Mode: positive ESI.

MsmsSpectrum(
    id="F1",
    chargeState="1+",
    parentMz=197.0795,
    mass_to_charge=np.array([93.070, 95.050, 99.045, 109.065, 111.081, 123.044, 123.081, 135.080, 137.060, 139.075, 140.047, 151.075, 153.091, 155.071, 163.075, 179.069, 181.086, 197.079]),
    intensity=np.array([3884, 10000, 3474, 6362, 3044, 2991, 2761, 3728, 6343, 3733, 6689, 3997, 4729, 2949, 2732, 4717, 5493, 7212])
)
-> Mass differences fit H2O to 179.069, CO2 to 153.091, C2H4O2 to 137.060. Low-mass fragments fit 155.071 C8H11O3+, 123.044 C7H7O2+, 111.081 C7H11O+, 109.065 C7H9O+, 99.045 C5H7O2+, 95.050 C6H7O+, 93.070 C7H9+. No confident formula. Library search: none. Observed at 1.3 min.

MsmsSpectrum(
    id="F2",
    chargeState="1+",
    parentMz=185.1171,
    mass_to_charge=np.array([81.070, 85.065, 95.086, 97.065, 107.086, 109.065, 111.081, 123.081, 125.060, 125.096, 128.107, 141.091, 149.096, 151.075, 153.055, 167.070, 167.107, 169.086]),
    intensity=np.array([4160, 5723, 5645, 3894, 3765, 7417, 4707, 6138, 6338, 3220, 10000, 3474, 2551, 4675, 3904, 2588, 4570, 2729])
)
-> Ion C10H17O3+, likely [M+H]+ of C10H16O3; structure open. Observed at 1.2 min.
Assigned peaks: 81.070: C6H9+ | 85.065: C5H9O+ | 95.086: C7H11+ | 97.065: C6H9O+ | 107.086: C8H11+ | 109.065: C7H9O+ | 111.081: C7H11O+ | 125.060: C7H9O2+ | 141.091: C8H13O2+ | 151.075: C9H11O2+ | 167.107: C10H15O2+ | 169.086: C9H13O3+

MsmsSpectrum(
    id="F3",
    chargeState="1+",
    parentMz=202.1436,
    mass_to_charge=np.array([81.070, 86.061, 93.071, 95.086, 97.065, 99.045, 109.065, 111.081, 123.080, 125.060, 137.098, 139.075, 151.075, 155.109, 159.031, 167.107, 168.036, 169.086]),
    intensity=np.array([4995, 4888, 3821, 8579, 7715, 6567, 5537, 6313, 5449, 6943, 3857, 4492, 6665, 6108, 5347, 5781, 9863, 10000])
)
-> Ion formula probably C10H20NO3+. Observed at 1.3 min.

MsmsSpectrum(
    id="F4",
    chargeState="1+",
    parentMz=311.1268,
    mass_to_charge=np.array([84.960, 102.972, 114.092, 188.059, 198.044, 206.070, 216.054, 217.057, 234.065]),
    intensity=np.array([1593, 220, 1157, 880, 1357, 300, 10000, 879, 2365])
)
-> Low-mass fragments fit 114.092 C6H12NO+. Tentative formulas, best first: C14H20ClN4O2+ 0.14. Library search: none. Observed at 1.1 min.

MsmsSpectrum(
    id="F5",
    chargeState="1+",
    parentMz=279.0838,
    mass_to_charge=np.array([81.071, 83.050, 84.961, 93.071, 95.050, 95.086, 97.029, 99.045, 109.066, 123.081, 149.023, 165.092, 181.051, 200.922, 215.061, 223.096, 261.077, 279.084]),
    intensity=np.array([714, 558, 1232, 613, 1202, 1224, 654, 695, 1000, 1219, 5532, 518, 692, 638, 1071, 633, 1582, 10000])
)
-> Ion formula probably C12H16NaO6+. Observed at 1.3 min.
Assigned peaks: 93.071: C7H9+ | 95.086: C7H11+ | 97.029: C5H5O2+ | 109.066: C7H9O+ | 149.023: C8H5O3+ | 279.084: precursor

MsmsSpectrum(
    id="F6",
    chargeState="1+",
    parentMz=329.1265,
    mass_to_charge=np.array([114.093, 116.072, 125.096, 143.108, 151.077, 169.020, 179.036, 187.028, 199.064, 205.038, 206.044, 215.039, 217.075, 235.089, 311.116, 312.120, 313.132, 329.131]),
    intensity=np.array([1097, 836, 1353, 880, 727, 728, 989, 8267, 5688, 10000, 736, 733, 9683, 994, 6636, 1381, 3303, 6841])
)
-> Mass differences fit H2O to 311.116. No confident formula. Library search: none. Observed at 1.0 min.

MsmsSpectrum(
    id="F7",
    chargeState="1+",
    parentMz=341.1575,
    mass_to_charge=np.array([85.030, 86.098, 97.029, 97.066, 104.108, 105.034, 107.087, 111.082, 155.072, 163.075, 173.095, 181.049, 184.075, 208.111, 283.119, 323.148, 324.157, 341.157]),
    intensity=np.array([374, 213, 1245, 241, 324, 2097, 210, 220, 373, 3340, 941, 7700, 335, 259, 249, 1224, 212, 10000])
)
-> Mass differences fit H2O to 323.148. Low-mass fragments fit 97.029 C5H5O2+. No confident formula. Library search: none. Observed at 1.3 min.

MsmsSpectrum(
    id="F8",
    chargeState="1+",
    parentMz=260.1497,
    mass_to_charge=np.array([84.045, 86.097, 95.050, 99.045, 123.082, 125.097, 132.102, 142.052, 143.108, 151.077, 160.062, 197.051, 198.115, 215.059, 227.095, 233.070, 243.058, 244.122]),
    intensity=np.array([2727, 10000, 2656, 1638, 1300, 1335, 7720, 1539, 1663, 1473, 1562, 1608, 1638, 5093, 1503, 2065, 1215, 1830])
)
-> The ion is C12H22NO5+. This scan alone may not settle the call. Observed at 1.3 min.

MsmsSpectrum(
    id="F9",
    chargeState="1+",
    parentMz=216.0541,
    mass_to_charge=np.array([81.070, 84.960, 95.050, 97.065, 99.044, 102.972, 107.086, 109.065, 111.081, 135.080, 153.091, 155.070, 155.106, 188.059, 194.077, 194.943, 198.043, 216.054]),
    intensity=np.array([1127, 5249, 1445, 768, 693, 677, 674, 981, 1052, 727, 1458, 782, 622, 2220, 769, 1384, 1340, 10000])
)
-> Mass differences fit H2O to 198.043, CO to 188.059. Low-mass fragments fit 155.070 C8H11O3+, 111.081 C7H11O+, 109.065 C7H9O+, 99.044 C5H7O2+, 97.065 C6H9O+, 95.050 C6H7O+, 81.070 C6H9+. No confident formula. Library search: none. Observed at 1.1 min.

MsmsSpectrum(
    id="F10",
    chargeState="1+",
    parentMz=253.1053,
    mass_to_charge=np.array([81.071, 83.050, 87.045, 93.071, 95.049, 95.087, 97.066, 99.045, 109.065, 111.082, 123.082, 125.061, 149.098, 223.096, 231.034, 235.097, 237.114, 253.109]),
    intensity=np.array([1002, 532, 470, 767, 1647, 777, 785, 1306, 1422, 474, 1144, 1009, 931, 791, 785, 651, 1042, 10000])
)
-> Mass differences fit CH2O to 223.096. Low-mass fragments fit 109.065 C7H9O+, 95.049 C6H7O+, 83.050 C5H7O+. No confident formula. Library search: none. Observed at 1.3 min.

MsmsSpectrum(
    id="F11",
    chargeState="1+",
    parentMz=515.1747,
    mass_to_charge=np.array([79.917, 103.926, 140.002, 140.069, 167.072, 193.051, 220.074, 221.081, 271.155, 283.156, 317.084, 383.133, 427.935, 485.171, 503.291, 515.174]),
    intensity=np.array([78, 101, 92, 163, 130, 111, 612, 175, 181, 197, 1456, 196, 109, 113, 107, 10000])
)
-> Ion C21H32NaO13+, likely [M+Na]+ of C21H32O13; structure open. This scan alone may not settle the call. Observed at 1.4 min.
Assigned peaks: 220.074: C12H12O4+• | 221.081: C12H13O4+ | 317.084: C11H18NaO9+ | 383.133: C18H23O9+ | 515.174: precursor

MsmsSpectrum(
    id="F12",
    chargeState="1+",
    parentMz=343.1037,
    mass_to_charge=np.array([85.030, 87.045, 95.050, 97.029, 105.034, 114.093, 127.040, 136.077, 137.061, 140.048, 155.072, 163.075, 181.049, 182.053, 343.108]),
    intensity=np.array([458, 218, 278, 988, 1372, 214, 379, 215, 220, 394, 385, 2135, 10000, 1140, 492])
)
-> Tentatively COc1cc(C(=O)OCC2OC(O)C(O)C(O)C2O)cc(OC)c1O or a related isomer (C15H20O10, [M+H-H2O]+). Class: Tannins. Observed at 1.2 min.
Assigned peaks: 97.029: C5H5O2+ | 105.034: C7H5O+ | 163.075: C10H11O2+ | 181.049: C9H9O4+
Ranked candidates: COc1cc(C(=O)OCC2OC(O)C(O)C(O)C2O)cc(OC)c1O as [M+H-H2O]+, p=0.54 | Benzoic acid + 1O, 2MeO, O-Hex, COc1cc(C(=O)OC2OC(CO)C(O)C(O)C2O)cc(OC)c1O as [M+H-H2O]+, p=0.09 | COc1cc2cc(OC)c1OC1OC(COC2=O)C(O)C(O)C1O as [M+H]+, p=0.03 | something else, p=0.34

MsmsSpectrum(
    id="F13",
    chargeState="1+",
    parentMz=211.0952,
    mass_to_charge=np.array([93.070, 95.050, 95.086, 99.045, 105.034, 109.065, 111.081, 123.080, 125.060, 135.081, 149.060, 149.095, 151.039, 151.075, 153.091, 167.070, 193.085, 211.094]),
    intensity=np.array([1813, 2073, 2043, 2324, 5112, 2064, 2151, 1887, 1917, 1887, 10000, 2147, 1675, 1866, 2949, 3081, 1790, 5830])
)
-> Mass differences fit H2O to 193.085, C2H4O2 to 151.075. Low-mass fragments fit 125.060 C7H9O2+, 111.081 C7H11O+, 109.065 C7H9O+, 99.045 C5H7O2+, 95.086 C7H11+, 95.050 C6H7O+, 93.070 C7H9+. No confident formula. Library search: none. Observed at 1.3 min.

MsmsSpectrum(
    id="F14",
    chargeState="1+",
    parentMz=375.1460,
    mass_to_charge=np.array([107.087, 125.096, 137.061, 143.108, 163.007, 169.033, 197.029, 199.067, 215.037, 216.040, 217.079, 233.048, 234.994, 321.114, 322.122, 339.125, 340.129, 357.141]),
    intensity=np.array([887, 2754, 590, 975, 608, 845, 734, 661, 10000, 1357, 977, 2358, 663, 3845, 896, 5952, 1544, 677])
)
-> Mass differences fit 2 H2O to 339.125, 3 H2O to 321.114. No confident formula. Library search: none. Observed at 1.0 min.

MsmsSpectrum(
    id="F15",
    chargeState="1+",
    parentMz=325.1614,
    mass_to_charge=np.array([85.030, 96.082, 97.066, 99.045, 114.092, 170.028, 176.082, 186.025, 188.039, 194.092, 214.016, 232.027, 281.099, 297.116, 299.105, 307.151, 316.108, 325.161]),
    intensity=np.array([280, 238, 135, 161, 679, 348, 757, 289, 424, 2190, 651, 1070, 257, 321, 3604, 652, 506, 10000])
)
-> Mass differences fit H2O to 307.151. Low-mass fragments fit 114.092 C6H12NO+. No confident formula. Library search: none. Observed at 1.1 min.

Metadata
Source given for the study: environmental samples
Mass spectrometer: Q-Exactive
Preparation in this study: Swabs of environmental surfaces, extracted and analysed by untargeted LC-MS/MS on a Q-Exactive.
Material: environmental swab
Setting: human habitat
Dataset: MS Human Habitat Group 2
Tags: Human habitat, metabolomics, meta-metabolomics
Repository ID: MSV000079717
